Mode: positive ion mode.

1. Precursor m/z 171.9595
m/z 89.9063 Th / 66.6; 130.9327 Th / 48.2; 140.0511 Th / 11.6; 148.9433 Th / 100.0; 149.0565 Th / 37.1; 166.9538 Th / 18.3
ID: Reads as inorganic or metal-containing ion. Elutes at 0.4 min.

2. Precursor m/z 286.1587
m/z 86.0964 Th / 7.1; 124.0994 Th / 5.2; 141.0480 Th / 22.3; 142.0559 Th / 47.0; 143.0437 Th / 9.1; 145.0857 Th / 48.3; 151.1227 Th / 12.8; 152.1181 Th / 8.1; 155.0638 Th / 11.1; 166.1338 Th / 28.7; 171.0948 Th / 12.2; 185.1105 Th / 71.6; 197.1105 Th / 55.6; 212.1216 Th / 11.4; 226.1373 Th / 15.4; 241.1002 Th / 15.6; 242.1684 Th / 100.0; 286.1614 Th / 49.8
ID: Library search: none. No formula scored well. Precursor loses CO2 to 242.1684, C2H7N to 241.1002, C2H4O2 to 226.1373. Low-mass fragments fit 151.1227 C9H15N2+, 86.0964 C5H12N+. Elutes at 0.5 min.

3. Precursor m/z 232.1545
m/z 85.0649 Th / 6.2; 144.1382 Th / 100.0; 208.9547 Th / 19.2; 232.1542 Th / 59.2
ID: Ion formula probably C11H22NO4+. Likely class: Carboxylic acids and derivatives. Elutes at 0.4 min.
Annotated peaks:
85.0649 = C5H9O+ (loss of C6H13NO3)
144.1382 = C8H18NO+ (loss of C3H4O3)
232.1542 = C11H22NO4+ (precursor)

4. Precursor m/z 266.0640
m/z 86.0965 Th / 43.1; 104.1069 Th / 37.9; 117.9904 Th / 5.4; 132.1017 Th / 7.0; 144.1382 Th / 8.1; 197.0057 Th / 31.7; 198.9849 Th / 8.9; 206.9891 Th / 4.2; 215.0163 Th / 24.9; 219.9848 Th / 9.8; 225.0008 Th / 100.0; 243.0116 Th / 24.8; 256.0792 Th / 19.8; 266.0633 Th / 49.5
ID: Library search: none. No formula scored well. Elutes at 0.4 min.

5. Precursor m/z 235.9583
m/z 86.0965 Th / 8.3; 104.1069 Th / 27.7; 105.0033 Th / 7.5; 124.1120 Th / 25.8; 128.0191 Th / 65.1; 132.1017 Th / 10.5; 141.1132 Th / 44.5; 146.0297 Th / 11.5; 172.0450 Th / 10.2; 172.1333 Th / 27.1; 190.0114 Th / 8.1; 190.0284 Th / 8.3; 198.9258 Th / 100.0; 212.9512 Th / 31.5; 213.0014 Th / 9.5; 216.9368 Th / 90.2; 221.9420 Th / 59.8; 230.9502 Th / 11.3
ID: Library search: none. No formula scored well. Elutes at 0.4 min.

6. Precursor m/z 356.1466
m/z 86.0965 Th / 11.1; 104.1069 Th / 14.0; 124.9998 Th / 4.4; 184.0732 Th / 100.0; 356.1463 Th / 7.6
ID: Tentatively the lipid LPC 5:1;O (C13H26NO8P, [M+H]+). Elutes at 0.4 min.
Annotated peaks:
86.0965 = C5H12N+
104.1069 = C5H14NO+
124.9998 = C2H6O4P+
356.1463 = C13H27NO8P+ (precursor)

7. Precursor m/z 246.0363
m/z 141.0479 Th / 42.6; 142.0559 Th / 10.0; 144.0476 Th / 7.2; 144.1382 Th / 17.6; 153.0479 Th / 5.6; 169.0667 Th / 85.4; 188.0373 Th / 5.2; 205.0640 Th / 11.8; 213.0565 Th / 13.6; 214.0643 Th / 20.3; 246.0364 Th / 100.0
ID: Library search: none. Formula candidates: C8H12N3O2S2+ (78% of fragment height). Elutes at 0.5 min.

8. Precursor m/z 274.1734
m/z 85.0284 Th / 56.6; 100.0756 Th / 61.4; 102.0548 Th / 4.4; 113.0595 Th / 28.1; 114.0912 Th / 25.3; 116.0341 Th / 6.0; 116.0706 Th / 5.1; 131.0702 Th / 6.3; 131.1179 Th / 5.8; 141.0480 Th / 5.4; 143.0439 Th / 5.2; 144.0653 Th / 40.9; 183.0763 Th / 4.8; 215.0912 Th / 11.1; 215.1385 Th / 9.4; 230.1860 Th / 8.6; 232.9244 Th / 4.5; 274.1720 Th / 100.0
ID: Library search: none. No formula scored well. Elutes at 0.5 min.

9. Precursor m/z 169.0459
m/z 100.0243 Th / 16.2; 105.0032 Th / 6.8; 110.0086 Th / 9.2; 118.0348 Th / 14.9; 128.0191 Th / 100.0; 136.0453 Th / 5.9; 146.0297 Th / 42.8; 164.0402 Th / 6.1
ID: Probably not a sample metabolite as such: magnesium adduct ion, MgC5H9N2O3+. Elutes at 0.4 min.

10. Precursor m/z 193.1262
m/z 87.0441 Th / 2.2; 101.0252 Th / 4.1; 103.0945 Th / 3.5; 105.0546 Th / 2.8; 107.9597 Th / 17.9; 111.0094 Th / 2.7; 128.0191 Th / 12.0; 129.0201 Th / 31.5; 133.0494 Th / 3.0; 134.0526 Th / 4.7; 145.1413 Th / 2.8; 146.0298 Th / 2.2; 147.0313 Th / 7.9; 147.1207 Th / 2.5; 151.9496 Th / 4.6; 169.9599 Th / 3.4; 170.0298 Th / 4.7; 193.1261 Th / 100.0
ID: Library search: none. No formula scored well. Precursor loses C3H9N to 134.0526. Elutes at 0.4 min.

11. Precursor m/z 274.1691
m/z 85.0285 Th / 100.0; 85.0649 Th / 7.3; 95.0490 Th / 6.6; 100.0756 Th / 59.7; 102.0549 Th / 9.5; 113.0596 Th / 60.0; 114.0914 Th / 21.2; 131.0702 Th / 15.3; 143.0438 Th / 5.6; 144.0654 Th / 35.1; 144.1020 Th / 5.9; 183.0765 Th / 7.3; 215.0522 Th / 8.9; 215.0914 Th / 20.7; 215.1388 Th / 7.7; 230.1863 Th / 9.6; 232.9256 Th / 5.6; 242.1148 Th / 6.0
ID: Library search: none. No formula scored well. Elutes at 0.5 min.

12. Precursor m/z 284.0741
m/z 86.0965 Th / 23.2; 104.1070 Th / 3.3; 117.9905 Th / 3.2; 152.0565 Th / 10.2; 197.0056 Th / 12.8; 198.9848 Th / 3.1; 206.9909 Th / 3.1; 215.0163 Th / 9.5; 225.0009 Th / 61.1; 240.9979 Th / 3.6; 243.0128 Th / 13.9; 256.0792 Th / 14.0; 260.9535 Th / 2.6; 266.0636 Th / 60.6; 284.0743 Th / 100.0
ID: Ion formula probably C10H15NNaO7+. Elutes at 0.3 min.
Annotated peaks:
86.0965 = C5H12N+ (loss of C5H3NaO7)
117.9905 = C4HNNaO2+ (loss of C6H14O5)
197.0056 = C6H6NaO6+ (loss of C4H9NO)
198.9848 = C5H4NaO7+ (loss of C5H11N)
215.0163 = C6H8NaO7+ (loss of C4H7N)
225.0009 = C7H6NaO7+ (loss of C3H9N)
256.0792 = C9H15NNaO6+ (loss of CO)
266.0636 = C10H13NNaO6+ (loss of H2O)
284.0743 = C10H15NNaO7+ (precursor)

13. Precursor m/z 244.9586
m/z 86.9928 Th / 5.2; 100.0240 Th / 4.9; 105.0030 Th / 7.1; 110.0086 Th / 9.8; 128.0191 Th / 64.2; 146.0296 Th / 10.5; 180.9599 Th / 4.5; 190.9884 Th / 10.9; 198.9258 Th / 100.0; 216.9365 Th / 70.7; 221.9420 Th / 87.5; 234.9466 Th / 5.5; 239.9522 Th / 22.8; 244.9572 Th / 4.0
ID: Reads as inorganic or metal-containing ion. Elutes at 0.3 min.

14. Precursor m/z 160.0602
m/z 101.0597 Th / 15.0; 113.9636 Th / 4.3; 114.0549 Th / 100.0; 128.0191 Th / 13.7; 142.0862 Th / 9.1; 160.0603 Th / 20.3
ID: Ion formula probably C6H10NO4+. This spectrum alone may not be enough to confirm it. Elutes at 0.4 min.
Annotated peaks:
101.0597 = C5H9O2+ (loss of CHNO2)
114.0549 = C5H8NO2+ (loss of CH2O2)
160.0603 = C6H10NO4+ (precursor)

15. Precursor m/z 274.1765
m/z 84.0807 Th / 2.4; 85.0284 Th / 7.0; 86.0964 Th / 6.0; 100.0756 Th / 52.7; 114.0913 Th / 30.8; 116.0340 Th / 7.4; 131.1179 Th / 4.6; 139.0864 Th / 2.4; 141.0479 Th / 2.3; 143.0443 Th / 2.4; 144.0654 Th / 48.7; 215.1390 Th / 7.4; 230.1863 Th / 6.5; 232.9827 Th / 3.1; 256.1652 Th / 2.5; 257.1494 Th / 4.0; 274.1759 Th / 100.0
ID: [M+H]+ of C12H23N3O4; best candidate, uncertain: N1-malonyl,N8-acetylspermidine, CC(=O)NCCCCNCCCNC(=O)CC(=O)O. Elutes at 0.4 min.
Annotated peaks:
84.0807 = C5H10N+ (loss of C7H14N2O4)
85.0284 = C4H5O2+ (loss of C8H19N3O2)
86.0964 = C5H12N+ (loss of C7H12N2O4)
100.0756 = C5H10NO+ (loss of C7H14N2O3)
114.0913 = C6H12NO+ (loss of C6H12N2O3)
116.0340 = C4H6NO3+ (loss of C8H18N2O)
131.1179 = C6H15N2O+ (loss of C6H9NO3)
139.0864 = C7H11N2O+ (loss of C5H13NO3)
143.0443 = C5H7N2O3+ (loss of C7H17NO)
144.0654 = C6H10NO3+ (loss of C6H14N2O)
215.1390 = C10H19N2O3+ (loss of C2H5NO)
230.1863 = C11H24N3O2+ (loss of CO2)
256.1652 = C12H22N3O3+ (loss of H2O)
257.1494 = C12H21N2O4+ (loss of NH3)
274.1759 = C12H24N3O4+ (precursor)
Structure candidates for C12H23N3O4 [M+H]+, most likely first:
N1-malonyl,N8-acetylspermidine, CC(=O)NCCCCNCCCNC(=O)CC(=O)O: 0.65
N1-acetyl,N8-malonylspermidine, CC(=O)NCCCNCCCCNC(=O)CC(=O)O: 0.17
other: 0.18

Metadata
Sample origin: Tunicata
Mass spectrometer: 6545 Q-TOF LC/MS
Preparation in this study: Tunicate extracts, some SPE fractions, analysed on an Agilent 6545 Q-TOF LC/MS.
Method: Agilent 6545 Q-TOF LC/MS
Material: tunicate
Dataset: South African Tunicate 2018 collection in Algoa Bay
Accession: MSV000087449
